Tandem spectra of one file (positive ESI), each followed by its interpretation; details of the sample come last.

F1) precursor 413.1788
big peaks, >33%: 413.1783 [C18H30NaO9+ precursor] | mid-size peaks, 8-33%: 111.0440 [C6H7O2+]; 187.0965 [C9H15O4+]; 227.0890 [C9H16NaO5+]; 267.1203 [C12H20NaO5+] | small peaks, <8%: 83.0493 [C5H7O+]; 89.0597 [C4H9O2+]; 101.0596 [C5H9O2+]; 107.0855 [C8H11+]; 109.0648 [C7H9O+]; 129.0545 [C6H9O3+]; 133.1012 [C10H13+]; 159.1168 [C12H15+]; 169.0471 [C6H10NaO4+]; 169.0858 [C9H13O3+]; 184.1411; 191.0680 [C9H12NaO3+]; 209.0789 [C9H14NaO4+]; 245.1379 [C12H21O5+]; 378.1613
Assignment: Likely formula C18H30O9 ([M+Na]+, ion C18H30NaO9+). RT = 6.7 min

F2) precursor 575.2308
big peaks, >33%: 299.1104 [C12H20NaO7+] | mid-size peaks, 8-33%: 87.0442 [C4H7O2+]; 89.0598 [C4H9O2+] | small peaks, <8%: 88.0475; 95.0488 [C6H7O+]; 97.0646 [C6H9O+]; 101.0598 [C5H9O2+]; 105.0695 [C8H9+]; 107.0853 [C8H11+]; 125.0969 [C8H13O+]; 133.0856 [C6H13O3+]; 133.1012 [C10H13+]; 176.2211; 213.1465 [C10H22NaO3+]; 214.7615; 385.1653 [C22H25O6+]; 385.6753; 421.9508; 549.4183; 563.2038
Assignment: [2M+Na]+ of C12H20O7, probably Triethyl citrate, CCOC(=O)CC(O)(CC(=O)OCC)C(=O)OCC. Likely class: Carboxylic acids and derivatives. This ion alone may not settle the call. RT = 6.9 min

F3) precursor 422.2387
big peaks, >33%: 83.0857 [C6H11+]; 175.0965 [C8H15O4+]; 213.1121 [C11H17O4+]; 231.1227 [C11H19O5+]; 387.2032 | mid-size peaks, 8-33%: 111.0804 [C7H11O+]; 157.0861 [C8H13O3+]; 227.1276 [C12H19O4+]; 369.1961 | small peaks, <8%: 83.0493 [C5H7O+]; 87.0443 [C4H7O2+]; 89.0598 [C4H9O2+]; 125.0961 [C8H13O+]; 129.0909 [C7H13O2+]; 139.0752 [C8H11O2+]; 143.0702 [C7H11O3+]; 155.0703 [C8H11O3+]; 189.1122 [C9H17O4+]; 217.1062 [C10H17O5+]; 245.1381 [C12H21O5+]; 279.0164; 341.1745; 359.1848
Assignment: Tentative composition C19H36NO9+. RT = 6.9 min

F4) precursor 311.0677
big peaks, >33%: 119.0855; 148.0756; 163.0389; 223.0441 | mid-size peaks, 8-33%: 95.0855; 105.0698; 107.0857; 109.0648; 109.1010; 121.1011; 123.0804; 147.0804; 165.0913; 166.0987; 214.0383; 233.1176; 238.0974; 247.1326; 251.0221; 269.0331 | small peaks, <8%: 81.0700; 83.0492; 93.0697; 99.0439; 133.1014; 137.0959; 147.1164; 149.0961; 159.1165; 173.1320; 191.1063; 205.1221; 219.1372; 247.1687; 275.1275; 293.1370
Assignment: Low-mass fragments fit 165.0913 C10H13O2+, 159.1165 C12H15+, 149.0961 C10H13O+, 147.1164 C11H15+, 137.0959 C9H13O+, 133.1014 C10H13+, 123.0804 C8H11O+, 121.1011 C9H13+, 119.0855 C9H11+, 109.1010 C8H13+, 109.0648 C7H9O+, 107.0857 C8H11+, 105.0698 C8H9+, 99.0439 C5H7O2+, 95.0855 C7H11+, 93.0697 C7H9+, 83.0492 C5H7O+, 81.0700 C6H9+. No formula scored well. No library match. RT = 7.0 min

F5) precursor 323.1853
big peaks, >33%: 119.0855 [C9H11+]; 159.1170 [C12H15+]; 259.0858; 259.1689 [C17H23O2+ loss of CH2O2 + H2O]; 287.1641 [C18H23O3+ loss of 2 H2O]; 305.1383; 305.1751 [C18H25O4+ loss of H2O]; 323.1850 [C18H27O5+ precursor] | mid-size peaks, 8-33%: 83.0494 [C5H7O+]; 95.0855 [C7H11+]; 101.0599 [C5H9O2+]; 107.0855 [C8H11+]; 109.0649 [C7H9O+]; 115.0752 [C6H11O2+]; 121.1011 [C9H13+]; 123.0803 [C8H11O+]; 133.1012 [C10H13+]; 145.1013 [C11H13+]; 157.1013 [C12H13+]; 161.0960 [C11H13O+]; 171.1167 [C13H15+]; 173.1323 [C13H17+]; 175.1118 [C12H15O+]; 185.1320 [C14H17+]; 189.1276 [C13H17O+]; 203.1060 [C13H15O2+]; 205.1225 [C13H17O2+]; 209.0805 [C11H13O4+]; 217.1229 [C14H17O2+]; 231.1386 [C15H19O2+ loss of C3H8O3]; 245.1173 [C15H17O3+ loss of C3H10O2]; 245.1545 [C16H21O2+ loss of C2H6O3]; 247.1328 [C15H19O3+ loss of C3H8O2]; 259.1315; 277.1777; 287.1280
Assignment: Composition C18H27O5+; not identified further. RT = 7.1 min

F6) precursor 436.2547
big peaks, >33%: 83.0856 [C6H11+]; 125.0960 [C8H13O+]; 175.0964 [C8H15O4+]; 189.1120 [C9H17O4+]; 213.1120 [C11H17O4+]; 227.1277 [C12H19O4+]; 245.1382 [C12H21O5+]; 401.2171 [C20H33O8+ loss of H2O + NH3] | mid-size peaks, 8-33%: 97.1012 [C7H13+]; 107.0854 [C8H11+]; 111.0803 [C7H11O+]; 157.0859 [C8H13O3+]; 171.1016 [C9H15O3+]; 231.1225 [C11H19O5+]; 383.2068 [C20H31O7+ loss of 2 H2O + NH3] | small peaks, <8%: 93.0698 [C7H9+]; 135.0802 [C9H11O+]; 139.0753 [C8H11O2+]; 153.0907 [C9H13O2+]
Assignment: Tentative composition C20H38NO9+. RT = 7.5 min

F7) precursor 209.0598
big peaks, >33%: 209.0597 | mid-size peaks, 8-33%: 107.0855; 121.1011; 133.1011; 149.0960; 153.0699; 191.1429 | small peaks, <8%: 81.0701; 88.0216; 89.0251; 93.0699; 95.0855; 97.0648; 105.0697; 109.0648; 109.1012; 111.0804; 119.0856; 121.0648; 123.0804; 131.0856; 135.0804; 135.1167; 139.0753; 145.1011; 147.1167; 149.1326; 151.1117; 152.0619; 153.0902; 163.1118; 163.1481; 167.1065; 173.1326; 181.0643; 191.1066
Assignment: Tentative composition C14H9O2+. RT = 7.5 min

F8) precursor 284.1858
big peaks, >33%: 163.0753; 203.1429 [C14H19O+ loss of CH7NO3]; 221.1532 [C14H21O2+ loss of CH5NO2]; 231.1380 [C15H19O2+ loss of 2 H2O + NH3]; 249.1485 [C15H21O3+ loss of H2O + NH3]; 267.1590 [C15H23O4+ loss of NH3] | mid-size peaks, 8-33%: 81.0699 [C6H9+]; 93.0699 [C7H9+]; 95.0857 [C7H11+]; 97.0649 [C6H9O+]; 99.0440 [C5H7O2+]; 105.0334 [C7H5O+]; 107.0855 [C8H11+]; 109.0650 [C7H9O+]; 109.1013 [C8H13+]; 113.0961 [C7H13O+]; 119.0856 [C9H11+]; 121.1012 [C9H13+]; 133.1013 [C10H13+]; 137.0963 [C9H13O+]; 147.1169 [C11H15+]; 155.1068 [C9H15O2+]; 161.0958; 161.1322 [C12H17+]; 163.1116 [C11H15O+]; 185.1326 [C14H17+ loss of CH9NO4]; 189.1271 [C13H17O+ loss of C2H9NO3]; 191.1067 [C12H15O2+ loss of C3H11NO2]; 197.0123; 207.1020 [C12H15O3+ loss of C3H11NO]; 207.1379 [C13H19O2+ loss of C2H7NO2]; 209.1174 [C12H17O3+ loss of C3H9NO]; 213.1272 [C15H17O+ loss of H9NO3]; 248.1361; 266.1459; 266.1884
Assignment: Likely formula C15H22O4 ([M+NH4]+, ion C15H26NO4+). RT = 7.6 min

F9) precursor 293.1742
big peaks, >33%: 275.1632 [C17H23O3+ loss of H2O]; 293.1730 [C17H25O4+ precursor] | mid-size peaks, 8-33%: 93.0699 [C7H9+]; 95.0855 [C7H11+]; 99.0440 [C5H7O2+]; 105.0698 [C8H9+]; 107.0856 [C8H11+]; 119.0854 [C9H11+]; 121.1012 [C9H13+]; 123.0803 [C8H11O+]; 131.0856 [C10H11+]; 133.1010 [C10H13+]; 135.0806 [C9H11O+]; 145.1012 [C11H13+]; 147.1167 [C11H15+]; 159.1169 [C12H15+]; 173.0965 [C12H13O+]; 173.1326 [C13H17+]; 187.1115 [C13H15O+]; 205.1563; 215.1434 [C15H19O+ loss of C2H6O3]; 233.1528 [C15H21O2+ loss of C2H4O2]; 247.1687 [C16H23O2+ loss of CH2O2]; 257.1534 [C17H21O2+ loss of 2 H2O]; 275.1279 | small peaks, <8%: 81.0699 [C6H9+]; 109.1012 [C8H13+]; 149.0960 [C10H13O+]; 157.1011 [C12H13+]; 167.1068 [C10H15O2+]; 171.1167 [C13H15+]; 175.1116 [C12H15O+]; 229.1581 [C16H21O+ loss of CH2O2 + H2O]; 231.1732; 233.1171 [C14H17O3+ loss of C3H8O]; 247.1322 [C15H19O3+ loss of C2H6O]
Assignment: Tentative composition C17H25O4+. RT = 7.7 min

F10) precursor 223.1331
big peaks, >33%: 95.0855 [C7H11+]; 99.0440 [C5H7O2+]; 107.0855 [C8H11+]; 121.1012 [C9H13+]; 135.1167 [C10H15+ loss of C3H4O3]; 145.1012 [C11H13+ loss of C2H6O3]; 149.0233; 163.1118 [C11H15O+ loss of C2H4O2]; 165.0908 [C10H13O2+ loss of C3H6O]; 177.1274 [C12H17O+ loss of CH2O2]; 181.1222 [C11H17O2+ loss of C2H2O]; 205.1222 [C13H17O2+ loss of H2O]; 205.1586; 223.1329 [C13H19O3+ precursor] | mid-size peaks, 8-33%: 81.0700 [C6H9+]; 83.0492 [C5H7O+]; 85.0649 [C5H9O+]; 93.0699 [C7H9+]; 95.0491 [C6H7O+]; 97.0284 [C5H5O2+]; 105.0699 [C8H9+]; 109.0647 [C7H9O+]; 109.1012 [C8H13+]; 111.0804 [C7H11O+]; 119.0854 [C9H11+]; 123.0805 [C8H11O+]; 125.0961 [C8H13O+ loss of C5H6O2]; 133.1009 [C10H13+ loss of C3H6O3]; 135.0805 [C9H11O+ loss of C4H8O2]; 137.0961 [C9H13O+ loss of C4H6O2]; 147.1167 [C11H15+ loss of C2H4O3]; 149.0963 [C10H13O+ loss of C3H6O2]; 159.1170 [C12H15+ loss of CH2O2 + H2O]; 163.1479; 165.1273 [C11H17O+ loss of C2H2O2]; 187.1481
Assignment: Likely formula C13H18O3 ([M+H]+, ion C13H19O3+). RT = 7.7 min

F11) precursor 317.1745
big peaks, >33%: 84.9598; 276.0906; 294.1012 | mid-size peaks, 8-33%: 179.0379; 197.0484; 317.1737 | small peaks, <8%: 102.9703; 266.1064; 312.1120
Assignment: Composition C19H25O4+; not identified further. A better scan would help confirm this. Much of the strong signal is not assigned to this ion. RT = 7.8 min

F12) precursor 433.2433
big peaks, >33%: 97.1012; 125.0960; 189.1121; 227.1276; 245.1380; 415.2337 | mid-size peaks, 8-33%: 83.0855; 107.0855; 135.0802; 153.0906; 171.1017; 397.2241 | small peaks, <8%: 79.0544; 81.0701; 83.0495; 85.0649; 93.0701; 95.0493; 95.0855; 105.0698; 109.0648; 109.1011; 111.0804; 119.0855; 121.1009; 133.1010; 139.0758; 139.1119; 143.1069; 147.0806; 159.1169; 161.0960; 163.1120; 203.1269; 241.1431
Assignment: Reads as magnesium adduct ion (MgC18H39N3O5S+). RT = 8.0 min

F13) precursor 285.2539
big peaks, >33%: 170.1540 [C10H20NO+]; 198.1488 [C11H20NO2+ loss of C5H13N] | mid-size peaks, 8-33%: 88.1122 [C5H14N+]; 285.2538 [C16H33N2O2+ precursor] | small peaks, <8%: 85.0648 [C5H9O+]; 95.0855 [C7H11+]; 197.1653 [C11H21N2O+ loss of C5H12O]; 250.1884
Assignment: [M+H]+ of C16H32N2O2; best candidate, uncertain: N,N'-dipentylhexanediamide, CCCCCNC(=O)CCCCC(=O)NCCCCC. Likely class: Fatty Acyls. RT = 8.2 min.
Possible structures for C16H32N2O2 [M+H]+ (probability): 57% N,N'-dipentylhexanediamide, CCCCCNC(=O)CCCCC(=O)NCCCCC; 6% N,N'-bis(3-methylbutyl)hexanediamide, CC(C)CCNC(=O)CCCCC(=O)NCCC(C)C; 37% other

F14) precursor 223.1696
big peaks, >33%: 107.0855 [C8H11+]; 149.0234; 195.1144; 223.1676 [C14H23O2+ precursor] | mid-size peaks, 8-33%: 81.0701 [C6H9+]; 93.0699 [C7H9+]; 95.0855 [C7H11+]; 105.0698 [C8H9+]; 109.0649 [C7H9O+]; 109.1012 [C8H13+]; 119.0856 [C9H11+]; 121.1011 [C9H13+]; 123.0805 [C8H11O+]; 135.0805 [C9H11O+ loss of C5H12O]; 135.1167 [C10H15+ loss of C4H8O2]; 145.1012 [C11H13+ loss of C3H10O2]; 147.1168 [C11H15+ loss of C3H8O2]; 149.0961 [C10H13O+ loss of C4H10O]; 149.1325 [C11H17+ loss of C3H6O2]; 159.1169 [C12H15+ loss of C2H8O2]; 163.1118 [C11H15O+ loss of C3H8O]; 163.1483 [C12H19+ loss of C2H4O2]; 165.1273 [C11H17O+ loss of C3H6O]; 167.1066 [C10H15O2+ loss of C4H8]; 177.1272 [C12H17O+ loss of C2H6O]; 177.1635 [C13H21+ loss of CH2O2]; 181.0859; 187.1481 [C14H19+ loss of 2 H2O]; 195.0813; 205.1225; 205.1587 [C14H21O+ loss of H2O] | small peaks, <8%: 137.0961 [C9H13O+ loss of C5H10O]; 139.0520; 153.0908 [C9H13O2+ loss of C5H10]; 161.1328 [C12H17+ loss of C2H6O2]; 167.0856
Assignment: Composition C14H23O2+; not identified further. RT = 8.4 min

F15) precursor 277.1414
big peaks, >33%: 277.1414 [C14H22NaO4+ precursor] | mid-size peaks, 8-33%: 107.0855 [C8H11+]; 119.0855 [C9H11+]; 121.1011 [C9H13+]; 149.0235; 157.0498 [C7H9O4+]; 157.1011 [C12H13+]; 159.1167 [C12H15+]; 171.1172 [C13H15+]; 171.1381 [C10H19O2+]; 217.1223 [C14H17O2+ loss of H5NaO2]; 231.1382; 231.1741; 259.1330; 259.1692 | small peaks, <8%: 81.0702 [C6H9+]; 93.0697 [C7H9+]; 95.0855 [C7H11+]; 105.0697 [C8H9+]; 109.0648 [C7H9O+]; 109.1013 [C8H13+]; 123.0804 [C8H11O+]; 133.1012 [C10H13+]; 135.0806 [C9H11O+]; 143.0854 [C11H11+]; 145.1010 [C11H13+]; 147.1167 [C11H15+]; 161.0962 [C11H13O+]; 173.1326 [C13H17+]; 175.1119 [C12H15O+]; 189.1268 [C13H17O+ loss of CH5NaO3]; 199.1122 [C14H15O+ loss of H7NaO3]; 203.1071 [C13H15O2+ loss of CH7NaO2]; 213.1637; 217.1580; 241.1593
Assignment: Likely formula C14H22O4 ([M+Na]+, ion C14H22NaO4+). This ion alone may not settle the call. RT = 8.5 min

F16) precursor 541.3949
big peaks, >33%: 117.0910 [C6H13O2+] | mid-size peaks, 8-33%: 115.0751 [C6H11O2+]; 175.1330 [C9H19O3+]; 219.1869; 225.1957 | small peaks, <8%: 97.0649 [C6H9O+]; 99.0806 [C6H11O+]; 101.0963 [C6H13O+]; 233.1753 [C12H25O4+]
Assignment: [M+H]+ of C27H56O10; best candidate, uncertain: PPG (9), CC(O)COC(C)COC(C)COC(C)COC(C)COC(C)COC(C)COC(C)COC(C)CO. Likely class: Organooxygen compounds. RT = 8.5 min.
Possible structures for C27H56O10 [M+H]+ (probability): 65% PPG (9), CC(O)COC(C)COC(C)COC(C)COC(C)COC(C)COC(C)COC(C)COC(C)CO; 35% other

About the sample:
Source given for the study: environmental samples
Acquired on: Q Exactive
Preparation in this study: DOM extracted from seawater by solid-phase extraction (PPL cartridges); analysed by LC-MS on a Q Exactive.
Setting: coral reef
Extract: solid-phase extraction (PPL)
Method: Q Exactive LC-MS
Material: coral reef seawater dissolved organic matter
Dataset: DOM - Curacao Coral Reef
Repository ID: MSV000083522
